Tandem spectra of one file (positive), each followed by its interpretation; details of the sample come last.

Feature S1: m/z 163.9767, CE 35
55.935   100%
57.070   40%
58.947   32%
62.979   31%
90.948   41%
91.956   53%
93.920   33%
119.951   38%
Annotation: Reads as inorganic or metal-containing ion. Elutes at 192 s.

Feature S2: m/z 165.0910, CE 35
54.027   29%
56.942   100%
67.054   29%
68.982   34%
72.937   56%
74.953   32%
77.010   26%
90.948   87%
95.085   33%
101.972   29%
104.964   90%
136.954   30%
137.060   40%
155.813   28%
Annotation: Ion formula probably C10H13O2+. Some main peaks are unassigned, so the spectrum may be mixed. Elutes at 192 s.

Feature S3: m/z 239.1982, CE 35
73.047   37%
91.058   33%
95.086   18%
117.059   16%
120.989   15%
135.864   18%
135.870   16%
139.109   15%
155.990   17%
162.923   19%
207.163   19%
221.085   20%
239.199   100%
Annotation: Reads as siloxane background ion. This scan alone may not settle the call. Elutes at 192 s.

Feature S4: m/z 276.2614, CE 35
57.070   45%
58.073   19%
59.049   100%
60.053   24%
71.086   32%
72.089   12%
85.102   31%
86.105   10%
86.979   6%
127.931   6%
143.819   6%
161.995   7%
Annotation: Ion C16H35O3+, likely [M+H]+ of C16H34O3; structure open. What was isolated is the M+1 isotope of that ion. Elutes at 193 s.

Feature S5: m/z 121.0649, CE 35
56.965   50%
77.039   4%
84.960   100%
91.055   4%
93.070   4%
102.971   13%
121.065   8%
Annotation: Ion formula probably C8H9O+. This spectrum alone may not be enough to confirm it. Some main peaks are unassigned, so the spectrum may be mixed. The spectrum may be mixed. Elutes at 193 s.

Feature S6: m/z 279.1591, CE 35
57.070   10% [C4H9+]
121.029   4%
149.024   100% [C8H5O3+ (loss of C8H18O)]
219.058   7%
Annotation: [M+H]+ of C16H22O4; probably Dibutyl phthalate, CCCCOC(=O)c1ccccc1C(=O)OCCCC or a near isomer. Elutes at 193 s.
Candidates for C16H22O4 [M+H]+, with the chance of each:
Dibutyl phthalate, CCCCOC(=O)c1ccccc1C(=O)OCCCC: 82%
Diisobutyl phthalate, CC(C)COC(=O)c1ccccc1C(=O)OCC(C)C: 6%
other: 12%

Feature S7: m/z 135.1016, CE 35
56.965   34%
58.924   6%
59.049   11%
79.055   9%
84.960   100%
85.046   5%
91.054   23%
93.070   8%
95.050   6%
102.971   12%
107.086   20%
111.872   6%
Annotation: Ion formula probably C6H15O3+. Some main peaks are unassigned, so the spectrum may be mixed. The spectrum may be mixed. Elutes at 193 s.

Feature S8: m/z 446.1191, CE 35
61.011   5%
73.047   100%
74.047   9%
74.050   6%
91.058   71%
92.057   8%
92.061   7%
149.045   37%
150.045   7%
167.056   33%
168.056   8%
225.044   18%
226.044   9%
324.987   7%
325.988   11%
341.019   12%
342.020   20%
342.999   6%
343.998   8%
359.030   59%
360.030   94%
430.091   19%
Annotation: Reads as siloxane background ion. Elutes at 194 s.

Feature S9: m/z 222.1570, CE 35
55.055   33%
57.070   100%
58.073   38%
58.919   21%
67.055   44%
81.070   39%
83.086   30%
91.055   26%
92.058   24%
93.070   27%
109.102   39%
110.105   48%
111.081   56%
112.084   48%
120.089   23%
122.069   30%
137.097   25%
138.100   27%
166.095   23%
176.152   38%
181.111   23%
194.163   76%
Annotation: Composition C14H21O2+; not identified further. What was isolated is the M+1 isotope of that ion. Elutes at 195 s.

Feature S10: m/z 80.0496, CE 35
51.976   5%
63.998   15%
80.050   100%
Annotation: Ion formula probably C5H6N+. This scan alone may not settle the call. Elutes at 195 s.

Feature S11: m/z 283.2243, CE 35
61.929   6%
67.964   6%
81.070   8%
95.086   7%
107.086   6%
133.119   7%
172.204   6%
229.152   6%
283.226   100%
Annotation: Composition C15H32NaO3+; not identified further. This ion alone may not settle the call. Elutes at 195 s.

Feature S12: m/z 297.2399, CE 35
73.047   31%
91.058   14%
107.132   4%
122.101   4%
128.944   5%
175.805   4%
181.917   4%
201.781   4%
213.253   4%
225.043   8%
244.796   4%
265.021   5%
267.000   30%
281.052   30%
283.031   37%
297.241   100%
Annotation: Composition C16H34NaO3+; not identified further. This ion alone may not settle the call. Some main peaks are unassigned, so the spectrum may be mixed. Elutes at 196 s.

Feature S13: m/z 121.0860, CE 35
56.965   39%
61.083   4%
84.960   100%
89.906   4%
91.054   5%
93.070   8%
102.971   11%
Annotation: Ion formula probably C5H13O3+. This ion alone may not settle the call. Some main peaks are unassigned, so the spectrum may be mixed. The spectrum may be mixed. Elutes at 197 s.

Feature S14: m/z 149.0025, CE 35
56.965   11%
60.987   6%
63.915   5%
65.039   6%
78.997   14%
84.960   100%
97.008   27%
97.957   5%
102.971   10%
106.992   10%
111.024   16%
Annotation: Likely calcium adduct ion: CaC5H5N2O+. Elutes at 197 s.

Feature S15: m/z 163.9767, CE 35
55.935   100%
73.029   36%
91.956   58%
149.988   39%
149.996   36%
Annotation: Reads as inorganic or metal-containing ion. Elutes at 197 s.

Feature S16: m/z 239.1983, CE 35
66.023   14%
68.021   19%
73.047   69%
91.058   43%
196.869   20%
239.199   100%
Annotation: Reads as siloxane background ion. This scan alone may not settle the call. Elutes at 198 s.

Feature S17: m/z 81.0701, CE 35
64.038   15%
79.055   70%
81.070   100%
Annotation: Composition C6H9+; not identified further. This scan alone may not settle the call. Elutes at 198 s.

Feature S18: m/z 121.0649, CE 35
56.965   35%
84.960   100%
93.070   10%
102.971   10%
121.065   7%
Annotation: Ion formula probably C8H9O+. This spectrum alone may not be enough to confirm it. Some main peaks are unassigned, so the spectrum may be mixed. The spectrum may be mixed. Elutes at 198 s.

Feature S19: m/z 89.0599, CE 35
53.914   4%
61.029   100% [C2H5O2+ (loss of C2H4)]
68.003   4%
Annotation: Ion C4H9O2+, likely [M+H]+ of C4H8O2; structure open. Elutes at 199 s.
Candidates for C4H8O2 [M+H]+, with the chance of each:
Ethyl acetate, CCOC(C)=O: 32%
Isopropyl formate, CC(C)OC=O: 9%
1,3-Dioxane, C1COCOC1: 3%
other: 56%

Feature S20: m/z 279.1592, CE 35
57.070   10% [C4H9+]
59.049   3%
121.029   5% [C7H5O2+ (loss of C9H18O2)]
149.024   100% [C8H5O3+ (loss of C8H18O)]
201.047   4%
219.058   9%
Annotation: [M+H]+ of C16H22O4; probably Dibutyl phthalate, CCCCOC(=O)c1ccccc1C(=O)OCCCC or a near isomer. Class: Benzene and substituted derivatives. Elutes at 199 s.
Candidates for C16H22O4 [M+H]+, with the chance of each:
Dibutyl phthalate, CCCCOC(=O)c1ccccc1C(=O)OCCCC: 82%
Diisobutyl phthalate, CC(C)COC(=O)c1ccccc1C(=O)OCC(C)C: 6%
other: 12%

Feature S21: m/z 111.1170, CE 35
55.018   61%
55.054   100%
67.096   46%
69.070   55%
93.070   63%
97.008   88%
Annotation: Composition C8H15+; not identified further. The spectrum may be mixed. Elutes at 199 s.

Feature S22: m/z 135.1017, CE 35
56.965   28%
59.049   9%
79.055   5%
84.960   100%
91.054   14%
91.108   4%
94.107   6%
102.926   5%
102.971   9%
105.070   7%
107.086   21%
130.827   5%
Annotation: Ion formula probably C6H15O3+. Some main peaks are unassigned, so the spectrum may be mixed. The spectrum may be mixed. Elutes at 199 s.

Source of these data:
Species: Vibrio cholerae
MS platform: Thermo Fusion Orbitrap
Method: rp pos
Strain: N16961 background
Material: bacterial cells
Run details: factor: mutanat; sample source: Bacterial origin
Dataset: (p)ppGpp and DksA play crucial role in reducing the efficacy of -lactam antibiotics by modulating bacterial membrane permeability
